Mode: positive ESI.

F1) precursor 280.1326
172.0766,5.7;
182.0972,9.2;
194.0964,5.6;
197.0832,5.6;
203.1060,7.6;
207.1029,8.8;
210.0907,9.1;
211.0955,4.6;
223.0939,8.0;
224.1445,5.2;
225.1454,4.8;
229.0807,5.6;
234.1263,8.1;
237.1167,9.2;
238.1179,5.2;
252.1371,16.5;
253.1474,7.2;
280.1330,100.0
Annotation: Best ion formula, uncertain: C18H18NO2+. Confidence 0.59. tR 3.4 min.
Annotated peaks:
- m/z 280.1330 C18H18NO2+ (precursor)
- m/z 252.1371 C17H18NO+ loss of CO
- m/z 234.1263 C17H16N+ loss of CH2O2
- m/z 224.1445 C16H18N+ loss of C2O2
- m/z 210.0907 C14H12NO+ loss of C4H6O
- m/z 203.1060 C13H15O2+ loss of C5H3N
- m/z 194.0964 C14H12N+ loss of C4H6O2
- m/z 182.0972 C13H12N+ loss of C5H6O2
- m/z 172.0766 C11H10NO+ loss of C7H8O

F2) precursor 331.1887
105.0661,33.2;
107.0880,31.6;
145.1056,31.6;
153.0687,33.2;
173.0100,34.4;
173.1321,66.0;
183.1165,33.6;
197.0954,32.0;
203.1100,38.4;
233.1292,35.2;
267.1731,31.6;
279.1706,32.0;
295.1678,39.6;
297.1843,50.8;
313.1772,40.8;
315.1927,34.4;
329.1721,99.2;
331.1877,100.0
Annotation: Best ion formula, uncertain: C20H27O4+. tR 3.7 min.

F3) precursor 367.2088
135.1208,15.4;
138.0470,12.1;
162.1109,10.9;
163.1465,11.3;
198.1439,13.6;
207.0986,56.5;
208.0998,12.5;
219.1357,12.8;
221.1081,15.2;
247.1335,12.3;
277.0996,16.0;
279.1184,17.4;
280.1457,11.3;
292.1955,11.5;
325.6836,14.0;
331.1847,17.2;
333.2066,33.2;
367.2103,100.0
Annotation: The ion is C18H32NaO6+. A better scan would help confirm this. tR 3.8 min.

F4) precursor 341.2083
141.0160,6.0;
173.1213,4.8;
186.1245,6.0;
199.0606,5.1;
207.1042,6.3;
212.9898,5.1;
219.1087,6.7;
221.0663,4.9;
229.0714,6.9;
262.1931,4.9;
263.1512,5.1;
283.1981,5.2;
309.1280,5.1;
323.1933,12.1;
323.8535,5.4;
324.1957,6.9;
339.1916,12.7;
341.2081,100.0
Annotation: Best ion formula, uncertain: C22H29O3+. A better scan would help confirm this. tR 5.2 min.

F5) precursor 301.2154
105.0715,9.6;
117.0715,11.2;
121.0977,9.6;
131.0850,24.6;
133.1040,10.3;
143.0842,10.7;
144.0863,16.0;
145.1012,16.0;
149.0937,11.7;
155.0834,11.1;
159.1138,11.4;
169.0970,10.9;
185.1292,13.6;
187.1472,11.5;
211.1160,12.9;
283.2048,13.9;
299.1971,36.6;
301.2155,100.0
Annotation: The ion is C20H29O2+. tR 5.3 min.

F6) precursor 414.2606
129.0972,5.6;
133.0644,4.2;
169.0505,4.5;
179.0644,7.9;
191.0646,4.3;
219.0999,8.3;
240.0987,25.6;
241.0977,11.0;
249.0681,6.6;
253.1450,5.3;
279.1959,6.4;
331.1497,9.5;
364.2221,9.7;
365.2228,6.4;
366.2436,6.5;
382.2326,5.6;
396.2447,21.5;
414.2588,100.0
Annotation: Best ion formula, uncertain: C25H36NO4+. A better scan would help confirm this. tR 5.7 min.

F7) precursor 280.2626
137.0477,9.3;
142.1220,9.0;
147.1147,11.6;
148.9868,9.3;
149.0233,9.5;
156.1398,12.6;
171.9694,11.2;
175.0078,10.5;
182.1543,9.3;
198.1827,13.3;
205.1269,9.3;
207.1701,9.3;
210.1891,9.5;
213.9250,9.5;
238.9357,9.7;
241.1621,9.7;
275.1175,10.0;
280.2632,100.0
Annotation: Best ion formula, uncertain: C18H34NO+. tR 6.5 min.

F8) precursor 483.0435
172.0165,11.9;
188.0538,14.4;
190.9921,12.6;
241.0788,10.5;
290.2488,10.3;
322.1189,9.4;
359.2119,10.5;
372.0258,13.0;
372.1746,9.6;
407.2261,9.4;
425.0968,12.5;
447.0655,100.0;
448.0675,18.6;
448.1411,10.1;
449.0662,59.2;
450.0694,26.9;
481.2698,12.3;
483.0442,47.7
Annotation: [M+Na]+ of C20H23Cl3N2O2S; best candidate, uncertain: Barbamide, COC(=CC(=O)N(C)C(Cc1ccccc1)c1nccs1)CC(C)C(Cl)(Cl)Cl. A better scan would help confirm this. Confidence 0.54. tR 6.6 min.
Structure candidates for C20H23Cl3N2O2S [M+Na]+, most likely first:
- Barbamide, COC(=CC(=O)N(C)C(Cc1ccccc1)c1nccs1)CC(C)C(Cl)(Cl)Cl: 0.54
- something else: 0.46
Annotated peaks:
- m/z 483.0442 C20H23Cl3N2NaO2S+ (precursor)
- m/z 447.0655 C20H22Cl2N2NaO2S+ loss of HCl
- m/z 188.0538 C11H10NS+

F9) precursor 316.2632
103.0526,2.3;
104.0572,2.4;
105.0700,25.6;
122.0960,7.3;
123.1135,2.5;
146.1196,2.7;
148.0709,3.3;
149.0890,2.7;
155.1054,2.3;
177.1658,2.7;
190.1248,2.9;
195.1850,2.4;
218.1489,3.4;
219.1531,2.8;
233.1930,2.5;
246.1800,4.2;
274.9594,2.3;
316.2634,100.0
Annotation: Best ion formula, uncertain: C21H34NO+. Confidence 0.58. tR 7.5 min.
Structure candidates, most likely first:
- Grenadamide, CCCCCCCC1CC1CCC(=O)NCCc1ccccc1 as [M+H]+: 0.13
- CCCCCCCCCCC(O)CC(=O)NCCc1ccccc1 as [M+H-H2O]+ (in silico): 0.11
- something else: 0.76
Annotated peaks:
- m/z 316.2634 C21H34NO+ (precursor)
- m/z 190.1248 C12H16NO+ loss of C9H18
- m/z 122.0960 C8H12N+ loss of C13H22O
- m/z 105.0700 C8H9+
- m/z 103.0526 C8H7+

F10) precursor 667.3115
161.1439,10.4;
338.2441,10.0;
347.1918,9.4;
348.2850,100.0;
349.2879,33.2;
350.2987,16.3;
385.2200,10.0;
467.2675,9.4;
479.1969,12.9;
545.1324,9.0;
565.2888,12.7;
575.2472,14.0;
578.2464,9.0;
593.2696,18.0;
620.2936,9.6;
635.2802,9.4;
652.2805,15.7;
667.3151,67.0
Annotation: Best ion formula, uncertain: C38H43N4O7+. A better scan would help confirm this. tR 7.5 min.

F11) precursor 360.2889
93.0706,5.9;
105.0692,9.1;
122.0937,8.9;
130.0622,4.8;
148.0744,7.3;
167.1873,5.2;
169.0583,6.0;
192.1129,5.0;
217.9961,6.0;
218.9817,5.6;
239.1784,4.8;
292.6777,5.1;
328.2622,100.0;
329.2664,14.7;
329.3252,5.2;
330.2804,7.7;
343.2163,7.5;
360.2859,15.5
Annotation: Likely formula C23H37NO2 ([M+H]+, ion C23H38NO2+). Confidence 0.75. tR 7.6 min.
Structure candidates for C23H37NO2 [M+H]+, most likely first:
- Hermitamide A, CCCCCCCC(CC=CCCC(=O)NCCc1ccccc1)OC: 0.47
- something else: 0.53
Annotated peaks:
- m/z 360.2859 C23H38NO2+ (precursor)
- m/z 330.2804 C22H36NO+ loss of CH2O
- m/z 328.2622 C22H34NO+ loss of CH4O
- m/z 148.0744 C9H10NO+
- m/z 105.0692 C8H9+
- m/z 93.0706 C7H9+

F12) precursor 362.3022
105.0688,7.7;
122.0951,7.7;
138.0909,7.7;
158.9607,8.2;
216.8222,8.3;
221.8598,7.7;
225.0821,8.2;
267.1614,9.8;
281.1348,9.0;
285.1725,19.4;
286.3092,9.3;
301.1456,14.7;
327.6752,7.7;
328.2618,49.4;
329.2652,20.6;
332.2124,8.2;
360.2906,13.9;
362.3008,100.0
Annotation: Best ion formula, uncertain: C23H40NO2+. A better scan would help confirm this. tR 7.7 min.

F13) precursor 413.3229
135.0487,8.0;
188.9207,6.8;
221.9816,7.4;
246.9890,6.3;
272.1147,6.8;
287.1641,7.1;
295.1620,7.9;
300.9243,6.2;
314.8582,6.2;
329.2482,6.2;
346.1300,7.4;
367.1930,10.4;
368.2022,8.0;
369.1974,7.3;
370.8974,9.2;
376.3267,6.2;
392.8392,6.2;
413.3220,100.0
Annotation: The ion is C22H46NaO5+. Another ion of the same compound would help confirm this. tR 8.1 min.

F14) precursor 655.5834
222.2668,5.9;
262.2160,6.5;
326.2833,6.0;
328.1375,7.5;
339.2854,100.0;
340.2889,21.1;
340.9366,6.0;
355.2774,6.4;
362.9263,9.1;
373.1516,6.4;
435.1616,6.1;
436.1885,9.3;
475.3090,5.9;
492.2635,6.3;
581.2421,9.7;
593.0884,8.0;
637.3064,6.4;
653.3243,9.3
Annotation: Best ion formula, uncertain: C38H80NaO6+. A better scan would help confirm this. Confidence 0.87. tR 8.6 min.

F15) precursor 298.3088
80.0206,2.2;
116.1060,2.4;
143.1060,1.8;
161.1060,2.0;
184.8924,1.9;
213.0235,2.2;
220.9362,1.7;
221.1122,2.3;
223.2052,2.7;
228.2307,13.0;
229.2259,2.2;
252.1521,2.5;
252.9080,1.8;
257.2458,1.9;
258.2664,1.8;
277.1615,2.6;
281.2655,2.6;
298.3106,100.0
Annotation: The ion is C19H40NO+. A better scan would help confirm this. tR 8.7 min.

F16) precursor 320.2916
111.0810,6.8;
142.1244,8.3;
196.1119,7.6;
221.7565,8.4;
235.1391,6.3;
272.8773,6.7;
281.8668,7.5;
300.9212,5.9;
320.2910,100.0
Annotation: Best ion formula, uncertain: C19H39NNaO+. Another ion of the same compound would help confirm this. tR 8.7 min.

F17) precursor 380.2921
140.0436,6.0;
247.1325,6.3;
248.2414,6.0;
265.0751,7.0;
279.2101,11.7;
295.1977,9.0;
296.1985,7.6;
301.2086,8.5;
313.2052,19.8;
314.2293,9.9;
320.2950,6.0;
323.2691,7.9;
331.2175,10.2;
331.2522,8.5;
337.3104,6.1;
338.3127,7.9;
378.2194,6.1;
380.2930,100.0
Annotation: Best ion formula, uncertain: C24H39NNaO+. Another ion of the same compound would help confirm this. tR 8.8 min.

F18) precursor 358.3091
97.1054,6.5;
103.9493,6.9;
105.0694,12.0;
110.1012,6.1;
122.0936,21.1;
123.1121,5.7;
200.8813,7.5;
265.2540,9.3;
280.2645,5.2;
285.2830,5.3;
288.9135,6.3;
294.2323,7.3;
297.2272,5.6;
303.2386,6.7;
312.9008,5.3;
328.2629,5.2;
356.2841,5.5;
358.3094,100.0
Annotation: Best ion formula, uncertain: C24H40NO+. A better scan would help confirm this. tR 8.9 min.

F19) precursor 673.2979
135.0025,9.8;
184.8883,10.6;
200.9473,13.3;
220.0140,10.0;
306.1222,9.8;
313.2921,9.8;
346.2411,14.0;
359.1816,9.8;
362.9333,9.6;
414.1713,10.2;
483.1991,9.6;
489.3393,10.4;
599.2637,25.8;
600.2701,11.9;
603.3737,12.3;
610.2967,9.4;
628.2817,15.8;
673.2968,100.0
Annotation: Best ion formula, uncertain: C38H42N4NaO6+. A better scan would help confirm this. Confidence 0.65. tR 10.1 min.
Annotated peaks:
- m/z 673.2968 C38H42N4NaO6+ (precursor)
- m/z 628.2817 C37H39N3NaO5+ loss of CH3NO
- m/z 600.2701 C37H39NNaO5+ loss of CH3N3O
- m/z 135.0025 C2H3N2O5+

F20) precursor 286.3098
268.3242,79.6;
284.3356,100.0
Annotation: Best ion formula, uncertain: C18H40NO+. A better scan would help confirm this. tR 11.3 min.

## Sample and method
Species: Cyanobacteria
Mass spectrometer: maXis
Preparation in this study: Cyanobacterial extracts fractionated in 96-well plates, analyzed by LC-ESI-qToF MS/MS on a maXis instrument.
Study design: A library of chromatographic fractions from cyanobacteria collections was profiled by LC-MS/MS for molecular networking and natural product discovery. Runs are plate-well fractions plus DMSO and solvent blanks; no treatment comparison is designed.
Method: LC-ESI-qToF MS/MS, maXis
Data set: Cyanobacteria
